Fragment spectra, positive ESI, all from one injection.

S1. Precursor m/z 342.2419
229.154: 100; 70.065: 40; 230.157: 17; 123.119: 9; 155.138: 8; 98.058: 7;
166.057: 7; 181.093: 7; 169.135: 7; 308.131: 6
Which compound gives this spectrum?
Tentatively diprotin A, CCC(C)C(N)C(=O)N1CCCC1C(=O)NC(C(=O)O)C(C)CC or a related isomer (C17H31N3O4, [M+H]+). Likely class: Carboxylic acids and derivatives. Observed at 2.4 min.
Assigned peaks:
- 229.154 C11H21N2O3+ (C6H11NO lost)
- 169.135 C9H17N2O+ (C8H15NO3 lost)
- 70.065 C4H8N+
Possible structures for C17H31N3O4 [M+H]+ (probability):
- 0.34 diprotin A, CCC(C)C(N)C(=O)N1CCCC1C(=O)NC(C(=O)O)C(C)CC
- 0.05 Ile-Pro-Leu, CCC(C)C(N)C(=O)N1CCCC1C(=O)NC(CC(C)C)C(=O)O
- 0.04 CCC(C)C(N)C(=O)N1CCCC1C(=O)NC(C(=O)O)C(C)(C)C
- 0.57 none of these

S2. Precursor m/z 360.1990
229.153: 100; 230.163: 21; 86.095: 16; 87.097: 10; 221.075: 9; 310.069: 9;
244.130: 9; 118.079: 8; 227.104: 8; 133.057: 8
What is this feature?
Tentative composition C16H30N3O4S+. This scan alone may not settle the call. Observed at 2.2 min.
Assigned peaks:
- 229.153 C11H21N2O3+ (C5H9NOS lost)
- 86.095 C5H12N+
Possible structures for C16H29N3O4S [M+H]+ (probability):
- 0.25 Met-Pro-Ile, CCC(C)C(NC(=O)C1CCCN1C(=O)C(N)CCSC)C(=O)O
- 0.08 Met-Pro-Leu, CSCCC(N)C(=O)N1CCCC1C(=O)NC(CC(C)C)C(=O)O
- 0.03 CSCCC(N)C(=O)N1CCC(C(=O)NC(C(=O)O)C(C)C)CC1
- 0.64 none of these

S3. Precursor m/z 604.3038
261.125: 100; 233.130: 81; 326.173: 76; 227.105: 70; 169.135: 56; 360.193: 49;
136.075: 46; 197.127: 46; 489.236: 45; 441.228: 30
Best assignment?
Likely beta-casochemotide-1, CC(C)C(NC(=O)C1CCCN1C(=O)C(N)Cc1ccc(O)cc1)C(=O)NC(CCC(=O)O)C(=O)N1CCCC1C(=O)O or a close isomer (C29H41N5O9, [M+H]+). Likely class: Polypeptides. Observed at 2.3 min.
Assigned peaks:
- 489.236 C24H33N4O7+ (C5H9NO2 lost)
- 227.105 C15H15O2+
- 197.127 C10H17N2O2+
- 169.135 C9H17N2O+
- 136.075 C8H10NO+
Possible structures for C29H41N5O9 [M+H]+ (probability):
- 0.72 beta-casochemotide-1, CC(C)C(NC(=O)C1CCCN1C(=O)C(N)Cc1ccc(O)cc1)C(=O)NC(CCC(=O)O)C(=O)N1CCCC1C(=O)O
- 0.28 none of these

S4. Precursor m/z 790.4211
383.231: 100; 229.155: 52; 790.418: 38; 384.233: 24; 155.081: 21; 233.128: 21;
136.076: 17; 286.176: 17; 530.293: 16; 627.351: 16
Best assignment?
Likely CCC(C)C(NC(=O)C1CCCN1C(=O)CNC(=O)C1CCCN1C(=O)C(Cc1ccccc1)NC(=O)C1CCCN1C(=O)C(N)Cc1ccc(O)cc1)C(=O)O or a close isomer (C41H55N7O9, [M+H]+). Observed at 2.9 min.
Assigned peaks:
- 790.418 C41H56N7O9+ (precursor)
- 233.128 C13H17N2O2+
- 229.155 C11H21N2O3+
- 155.081 C7H11N2O2+
- 136.076 C8H10NO+
Possible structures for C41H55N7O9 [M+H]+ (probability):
- 0.70 CCC(C)C(NC(=O)C1CCCN1C(=O)CNC(=O)C1CCCN1C(=O)C(Cc1ccccc1)NC(=O)C1CCCN1C(=O)C(N)Cc1ccc(O)cc1)C(=O)O
- 0.30 none of these

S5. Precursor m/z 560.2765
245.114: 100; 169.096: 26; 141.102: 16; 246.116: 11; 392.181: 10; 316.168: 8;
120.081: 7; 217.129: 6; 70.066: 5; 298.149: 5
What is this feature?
Likely CC(N)C(=O)N1CCCC1C(=O)NC(Cc1ccccc1)C(=O)N1CCCC1C(=O)NC(CCC(=O)O)C(=O)O or a close isomer (C27H37N5O8, [M+H]+). Likely class: Polypeptides. Observed at 2.3 min.
Assigned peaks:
- 245.114 C10H17N2O5+
- 217.129 C8H17N4O3+
- 169.096 C8H13N2O2+
- 141.102 C7H13N2O+
- 120.081 C8H10N+
- 70.066 C4H8N+
Possible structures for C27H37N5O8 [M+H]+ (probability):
- 0.77 CC(N)C(=O)N1CCCC1C(=O)NC(Cc1ccccc1)C(=O)N1CCCC1C(=O)NC(CCC(=O)O)C(=O)O
- 0.23 none of these

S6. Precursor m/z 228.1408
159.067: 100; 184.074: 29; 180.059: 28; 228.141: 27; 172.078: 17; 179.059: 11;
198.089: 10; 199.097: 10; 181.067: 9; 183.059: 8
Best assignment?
C15H18NO+; most likely C15H17NO as [M+H]+. No structure assigned. This scan alone may not settle the call. Observed at 3.4 min.
Assigned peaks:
- 228.141 C15H18NO+ (precursor)
- 198.089 C13H12NO+ (C2H6 lost)
- 184.074 C12H10NO+ (C3H8 lost)
Possible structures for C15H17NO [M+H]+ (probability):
- 0.13 2-[(E)-3-methylpent-2-enyl]-1H-quinolin-4-one, CCC(C)=CCc1cc(=O)c2ccccc2[nH]1
- 0.05 CCCC=CCc1cc(=O)c2ccccc2[nH]1 (in silico)
- 0.82 none of these

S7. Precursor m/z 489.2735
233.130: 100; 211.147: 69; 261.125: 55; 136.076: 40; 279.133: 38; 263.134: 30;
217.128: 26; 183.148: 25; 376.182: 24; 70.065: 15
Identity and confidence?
Tentative composition C25H37N4O6+. This scan alone may not settle the call. Observed at 2.4 min.
Assigned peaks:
- 263.134 C9H19N4O5+
- 217.128 C8H17N4O3+
- 211.147 C16H19+
- 183.148 C10H19N2O+
- 136.076 C8H10NO+
- 70.065 C4H8N+
Possible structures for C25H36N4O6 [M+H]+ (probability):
- 0.18 CC(C)CC(N)C(=O)N1CCCC1C(=O)NC(Cc1ccc(O)cc1)C(=O)N1CCCC1C(=O)O
- 0.03 CCC(C)C(N)C(=O)N1CCCC1C(=O)NC(Cc1ccc(O)cc1)C(=O)N1CCCC1C(=O)O (in silico)
- 0.79 none of these

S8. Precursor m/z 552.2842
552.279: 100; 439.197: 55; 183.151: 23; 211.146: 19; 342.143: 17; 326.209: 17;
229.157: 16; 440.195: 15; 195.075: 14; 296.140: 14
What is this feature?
C27H39N5NaO6+; most likely C27H39N5O6 as [M+Na]+. No structure assigned. This scan alone may not settle the call. Observed at 2.8 min.
Assigned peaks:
- 552.279 C27H39N5NaO6+ (precursor)
- 183.151 C10H19N2O+
Possible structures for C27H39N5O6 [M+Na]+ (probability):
- 0.05 CC(C)CC(NC(=O)C1CCCN1C(=O)C(Cc1ccccc1)NC(=O)C1CCCN1C(=O)CN)C(=O)O
- 0.04 CCC(C)C(NC(=O)C1CCCN1C(=O)C(Cc1ccccc1)NC(=O)C1CCCN1C(=O)CN)C(=O)O
- 0.04 CCC(C)C(NC(=O)C1CCCN1C(=O)C(Cc1ccccc1)NC(=O)CNC(=O)C1CCCN1)C(=O)O (in silico)
- 0.87 none of these

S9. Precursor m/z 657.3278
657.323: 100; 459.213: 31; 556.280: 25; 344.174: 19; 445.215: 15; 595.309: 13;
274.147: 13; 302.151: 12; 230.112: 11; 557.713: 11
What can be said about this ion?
Tentative composition C30H46N6NaO9+. Another ion of the same compound would help confirm this. Observed at 2.4 min.

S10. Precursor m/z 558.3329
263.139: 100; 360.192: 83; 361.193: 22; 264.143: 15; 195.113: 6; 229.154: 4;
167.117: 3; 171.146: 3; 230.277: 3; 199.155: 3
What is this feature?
Likely CC(C)C(N)C(=O)NC(C(=O)N1CCCC1C(=O)N1CCCC1C(=O)NC(Cc1ccccc1)C(=O)O)C(C)C or a close isomer (C29H43N5O6, [M+H]+). Likely class: Polypeptides. Observed at 2.7 min.
Assigned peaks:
- 263.139 C14H19N2O3+
- 195.113 C10H15N2O2+
Possible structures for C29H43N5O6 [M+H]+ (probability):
- 0.77 CC(C)C(N)C(=O)NC(C(=O)N1CCCC1C(=O)N1CCCC1C(=O)NC(Cc1ccccc1)C(=O)O)C(C)C
- 0.23 none of these

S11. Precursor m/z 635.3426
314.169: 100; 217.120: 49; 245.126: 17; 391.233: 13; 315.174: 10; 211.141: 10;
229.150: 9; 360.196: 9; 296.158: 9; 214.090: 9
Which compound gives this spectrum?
Tentative composition C30H47N6O9+. This scan alone may not settle the call. Observed at 2.4 min.
Assigned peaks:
- 360.196 C12H30N3O9+
- 211.141 C6H19N4O4+

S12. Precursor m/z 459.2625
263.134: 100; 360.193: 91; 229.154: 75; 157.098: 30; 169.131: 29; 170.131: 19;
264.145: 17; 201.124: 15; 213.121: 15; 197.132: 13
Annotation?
Tentative composition C24H35N4O5+. This scan alone may not settle the call. Observed at 2.4 min.
Assigned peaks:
- 360.193 C19H26N3O4+ (C5H9NO lost)
- 263.134 C9H19N4O5+ (C15H16 lost)
- 229.154 C11H21N2O3+
- 201.124 C9H17N2O3+
- 197.132 C15H17+
- 157.098 C7H13N2O2+
Possible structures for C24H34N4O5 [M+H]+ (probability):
- 0.08 CC(C)C(N)C(=O)N1CCCC1C(=O)N1CCCC1C(=O)NC(Cc1ccccc1)C(=O)O (in silico)
- 0.03 CC(C)C(NC(=O)C1CCCN1)C(=O)N1CCCC1C(=O)NC(Cc1ccccc1)C(=O)O (in silico)
- 0.89 none of these

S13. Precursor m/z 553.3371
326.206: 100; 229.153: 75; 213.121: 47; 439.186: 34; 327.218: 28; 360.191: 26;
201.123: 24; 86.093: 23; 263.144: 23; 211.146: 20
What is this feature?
Tentatively CCC(C)C(NC(=O)C(N)CC(N)=O)C(=O)N1CCCC1C(=O)N1CCCC1C(=O)NC(CC(C)C)C(=O)O or a related isomer (C26H44N6O7, [M+H]+). Likely class: Polypeptides. This scan alone may not settle the call. Observed at 2.7 min.
Assigned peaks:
- 229.153 C11H21N2O3+
- 213.121 C5H17N4O5+
- 201.123 C9H17N2O3+
Possible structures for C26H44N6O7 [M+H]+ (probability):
- 0.30 CCC(C)C(NC(=O)C(N)CC(N)=O)C(=O)N1CCCC1C(=O)N1CCCC1C(=O)NC(CC(C)C)C(=O)O
- 0.09 CCC(C)C(NC(=O)C1CCCN1C(=O)C1CCCN1C(=O)C(NC(=O)C(N)CC(N)=O)C(C)CC)C(=O)O (in silico)
- 0.61 none of these

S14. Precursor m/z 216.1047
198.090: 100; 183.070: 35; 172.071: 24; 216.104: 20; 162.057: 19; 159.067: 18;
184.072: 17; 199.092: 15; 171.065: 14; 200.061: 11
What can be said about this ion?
Tentative composition C13H14NO2+. This scan alone may not settle the call. Observed at 2.9 min.

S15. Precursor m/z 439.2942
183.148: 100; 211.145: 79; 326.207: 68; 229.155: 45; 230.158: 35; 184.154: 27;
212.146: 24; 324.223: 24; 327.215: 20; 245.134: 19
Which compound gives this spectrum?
Tentative composition C22H39N4O5+. Observed at 2.4 min.
Assigned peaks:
- 326.207 C16H28N3O4+ (C6H11NO lost)
- 229.155 C11H21N2O3+
- 211.145 C11H19N2O2+
- 183.148 C10H19N2O+

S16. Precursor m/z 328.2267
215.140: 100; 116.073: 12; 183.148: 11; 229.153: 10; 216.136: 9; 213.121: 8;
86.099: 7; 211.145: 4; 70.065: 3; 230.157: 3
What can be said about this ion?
Tentatively CCC(C)C(NC(=O)C1CCCN1C(=O)C(N)C(C)C)C(=O)O or a related isomer (C16H29N3O4, [M+H]+). Observed at 2.2 min.
Assigned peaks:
- 229.153 C11H21N2O3+ (C5H9NO lost)
- 215.140 C10H19N2O3+ (C6H11NO lost)
- 213.121 C10H17N2O3+ (C6H13NO lost)
- 183.148 C10H19N2O+ (C6H11NO3 lost)
Possible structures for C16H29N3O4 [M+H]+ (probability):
- 0.30 Ile-Pro-Val, CCC(C)C(N)C(=O)N1CCCC1C(=O)NC(C(=O)O)C(C)C
- 0.11 Diprotin B, CC(C)CC(NC(=O)C1CCCN1C(=O)C(N)C(C)C)C(=O)O
- 0.07 Leu-Pro-Val, CC(C)CC(N)C(=O)N1CCCC1C(=O)NC(C(=O)O)C(C)C
- 0.05 CCC(C)C(NC(=O)C1CCCN1C(=O)C(N)C(C)C)C(=O)O
- 0.47 none of these

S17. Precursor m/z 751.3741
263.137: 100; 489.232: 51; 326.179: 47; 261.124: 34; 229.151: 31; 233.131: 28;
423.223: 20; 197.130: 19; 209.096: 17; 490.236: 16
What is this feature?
Likely CC(C)C(NC(=O)C1CCCN1C(=O)C(N)Cc1ccc(O)cc1)C(=O)NC(CCC(=O)O)C(=O)N1CCCC1C(=O)NC(Cc1ccccc1)C(=O)O or a close isomer (C38H50N6O10, [M+H]+). Likely class: Carboxylic acids and derivatives. This scan alone may not settle the call. Observed at 2.8 min.
Assigned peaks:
- 209.096 C15H13O+
Possible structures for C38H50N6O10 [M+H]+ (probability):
- 0.73 CC(C)C(NC(=O)C1CCCN1C(=O)C(N)Cc1ccc(O)cc1)C(=O)NC(CCC(=O)O)C(=O)N1CCCC1C(=O)NC(Cc1ccccc1)C(=O)O
- 0.27 none of these

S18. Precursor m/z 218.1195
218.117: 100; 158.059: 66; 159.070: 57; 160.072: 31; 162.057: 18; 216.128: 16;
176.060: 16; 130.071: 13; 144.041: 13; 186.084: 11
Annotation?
Tentative composition C13H16NO2+. This scan alone may not settle the call. Observed at 3.0 min.

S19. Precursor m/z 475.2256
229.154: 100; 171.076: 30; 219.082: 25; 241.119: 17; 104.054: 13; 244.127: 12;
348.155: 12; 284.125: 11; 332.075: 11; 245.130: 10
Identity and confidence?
C20H35N4O7S+; most likely C20H34N4O7S as [M+H]+. No structure assigned. This scan alone may not settle the call. Observed at 2.5 min.
Assigned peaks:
- 244.127 C10H18N3O4+
- 241.119 C11H17N2O4+
- 229.154 C11H21N2O3+
- 171.076 C7H11N2O3+
- 104.054 C4H10NS+

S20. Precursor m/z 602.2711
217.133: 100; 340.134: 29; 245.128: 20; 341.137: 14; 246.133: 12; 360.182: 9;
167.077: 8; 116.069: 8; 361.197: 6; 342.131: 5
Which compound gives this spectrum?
C29H40N5O7S+; most likely C29H39N5O7S as [M+H]+. No structure assigned. This scan alone may not settle the call. Observed at 3.0 min.
Assigned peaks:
- 245.128 C14H17N2O2+
- 217.133 C13H17N2O+
Possible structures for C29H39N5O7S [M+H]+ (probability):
- 0.16 CSCCC(NC(=O)C1CCC(=O)N1)C(=O)N1CCCC1C(=O)NC(Cc1ccccc1)C(=O)N1CCCC1C(=O)O (in silico)
- 0.84 none of these

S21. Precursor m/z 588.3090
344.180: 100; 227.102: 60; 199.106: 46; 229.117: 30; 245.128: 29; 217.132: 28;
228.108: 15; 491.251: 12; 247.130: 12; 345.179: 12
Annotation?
C29H42N5O8+; most likely C29H41N5O8 as [M+H]+. No structure assigned. Observed at 2.7 min.
Assigned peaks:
- 491.251 C24H35N4O7+ (C5H7NO lost)
- 247.130 C10H19N2O5+
- 245.128 C14H17N2O2+
- 227.102 C10H15N2O4+
- 217.132 C13H17N2O+
- 199.106 C9H15N2O3+
Possible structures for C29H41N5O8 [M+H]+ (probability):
- 0.08 CC(C)C(NC(=O)C(CCC(=O)O)NC(=O)C1CCCN1C(=O)C(Cc1ccccc1)NC(=O)C1CCCN1)C(=O)O (in silico)
- 0.03 CC(C)C(NC(=O)C(CCC(=O)O)NC(=O)C1CCCN1C(=O)C1CCCN1C(=O)C(N)Cc1ccccc1)C(=O)O (in silico)
- 0.89 none of these

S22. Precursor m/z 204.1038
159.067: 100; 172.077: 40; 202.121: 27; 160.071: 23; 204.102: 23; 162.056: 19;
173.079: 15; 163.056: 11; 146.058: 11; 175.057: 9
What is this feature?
Probably not a sample metabolite as such: calcium adduct ion, CaC9H19NNa+. Observed at 2.8 min.

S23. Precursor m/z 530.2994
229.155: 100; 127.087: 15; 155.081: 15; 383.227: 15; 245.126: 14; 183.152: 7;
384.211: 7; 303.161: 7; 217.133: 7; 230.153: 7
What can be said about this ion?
Tentatively CCC(C)C(NC(=O)C1CCCN1C(=O)CNC(=O)C1CCCN1C(=O)C(N)Cc1ccccc1)C(=O)O or a related isomer (C27H39N5O6, [M+H]+). Likely class: Polypeptides. This scan alone may not settle the call. Observed at 2.6 min.
Assigned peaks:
- 303.161 C18H23O4+
- 230.153 C15H20NO+
- 229.155 C11H21N2O3+
- 217.133 C13H17N2O+
- 155.081 C7H11N2O2+
- 127.087 C6H11N2O+
Possible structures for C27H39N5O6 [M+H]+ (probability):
- 0.33 CCC(C)C(NC(=O)C1CCCN1C(=O)CNC(=O)C1CCCN1C(=O)C(N)Cc1ccccc1)C(=O)O
- 0.07 CC(C)CC(NC(=O)C1CCCN1C(=O)CNC(=O)C1CCCN1C(=O)C(N)Cc1ccccc1)C(=O)O (in silico)
- 0.03 CCC(C)C(NC(=O)C1CCCN1C(=O)C(Cc1ccccc1)NC(=O)C1CCCN1C(=O)CN)C(=O)O
- 0.57 none of these

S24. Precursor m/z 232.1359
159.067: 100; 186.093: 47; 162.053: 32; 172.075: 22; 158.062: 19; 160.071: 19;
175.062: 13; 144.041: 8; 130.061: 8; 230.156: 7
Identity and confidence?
[M+H]+ of C14H17NO2; best candidate, uncertain: 1-hydroxy-2-pentylquinolin-4-one, CCCCCc1cc(=O)c2ccccc2n1O. Likely class: Quinolines and derivatives. Observed at 3.4 min.
Assigned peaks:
- 186.093 C12H12NO+ (C2H6O lost)
- 172.075 C11H10NO+ (C3H8O lost)
Possible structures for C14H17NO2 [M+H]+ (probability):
- 0.58 1-hydroxy-2-pentylquinolin-4-one, CCCCCc1cc(=O)c2ccccc2n1O
- 0.42 none of these

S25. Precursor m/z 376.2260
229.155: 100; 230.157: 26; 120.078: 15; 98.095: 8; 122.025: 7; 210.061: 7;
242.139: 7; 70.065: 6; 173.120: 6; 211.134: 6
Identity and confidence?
C20H30N3O4+; most likely C20H29N3O4 as [M+H]+. No structure assigned. This scan alone may not settle the call. Observed at 2.6 min.
Assigned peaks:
- 242.139 C12H20NO4+ (C8H10N2 lost)
- 229.155 C11H21N2O3+ (C9H9NO lost)
- 211.134 C12H19O3+ (C8H11N3O lost)
- 122.025 C6H4NO2+
- 98.095 C6H12N+
- 70.065 C4H8N+
Possible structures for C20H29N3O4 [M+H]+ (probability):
- 0.28 Phe-Pro-Ile, CCC(C)C(NC(=O)C1CCCN1C(=O)C(N)Cc1ccccc1)C(=O)O
- 0.07 CC(C)C(NC(=O)C1CCN(C(=O)C(N)Cc2ccccc2)CC1)C(=O)O
- 0.65 none of these

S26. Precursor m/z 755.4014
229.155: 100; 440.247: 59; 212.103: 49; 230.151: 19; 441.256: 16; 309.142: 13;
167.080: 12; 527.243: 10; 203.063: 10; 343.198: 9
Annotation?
C33H55N8O12+; most likely C33H54N8O12 as [M+H]+. No structure assigned. Observed at 2.5 min.
Assigned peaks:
- 229.155 C11H21N2O3+
- 212.103 C9H14N3O3+

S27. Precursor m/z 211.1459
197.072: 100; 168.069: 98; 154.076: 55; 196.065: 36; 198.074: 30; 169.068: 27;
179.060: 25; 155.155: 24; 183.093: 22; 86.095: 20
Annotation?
Tentative composition C11H19N2O2+. This scan alone may not settle the call. Much of the strong signal is not assigned to this ion. Observed at 2.3 min.

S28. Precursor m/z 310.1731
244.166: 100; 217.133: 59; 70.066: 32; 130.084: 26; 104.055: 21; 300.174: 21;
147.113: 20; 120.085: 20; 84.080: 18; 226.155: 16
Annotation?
Tentative composition C19H21FN3+. This scan alone may not settle the call. Much of the strong signal is not assigned to this ion. Observed at 2.3 min.

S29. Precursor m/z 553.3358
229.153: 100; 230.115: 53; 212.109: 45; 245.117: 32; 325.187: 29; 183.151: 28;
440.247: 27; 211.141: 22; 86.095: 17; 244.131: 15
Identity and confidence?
C26H45N6O7+; most likely C26H44N6O7 as [M+H]+. No structure assigned. This scan alone may not settle the call. Observed at 2.4 min.
Assigned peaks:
- 440.247 C20H34N5O6+ (C6H11NO lost)
- 229.153 C11H21N2O3+
- 212.109 C14H14NO+
- 211.141 C6H19N4O4+
- 183.151 C10H19N2O+
- 86.095 C5H12N+
Possible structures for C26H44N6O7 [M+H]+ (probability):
- 0.27 CC(C)CC(N)C(=O)N1CCCC1C(=O)NC(C(=O)N1CCCC1C(=O)NC(CCC(N)=O)C(=O)O)C(C)C
- 0.06 CCC(C)C(N)C(=O)N1CCCC1C(=O)NC(C(=O)N1CCCC1C(=O)NC(CCC(N)=O)C(=O)O)C(C)C (in silico)
- 0.67 none of these

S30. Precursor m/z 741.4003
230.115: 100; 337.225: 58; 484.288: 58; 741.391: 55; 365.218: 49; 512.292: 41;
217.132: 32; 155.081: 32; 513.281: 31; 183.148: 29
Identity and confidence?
C36H53N8O9+; most likely C36H52N8O9 as [M+H]+. No structure assigned. Observed at 2.7 min.
Possible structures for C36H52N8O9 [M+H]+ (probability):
- 0.47 CCC(C)C(NC(=O)C1CCCN1C(=O)CNC(=O)C1CCCN1C(=O)C(N)Cc1ccccc1)C(=O)N1CCCC1C(=O)NC(CC(N)=O)C(=O)O
- 0.53 none of these

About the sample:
Organism or sample type: Pseudomonas aeruginosa
MS platform: microTOF LC
Strain: PA14
Extract: ethyl acetate/methanol
Genotype: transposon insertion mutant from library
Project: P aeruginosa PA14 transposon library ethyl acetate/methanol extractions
Tags: proteomics
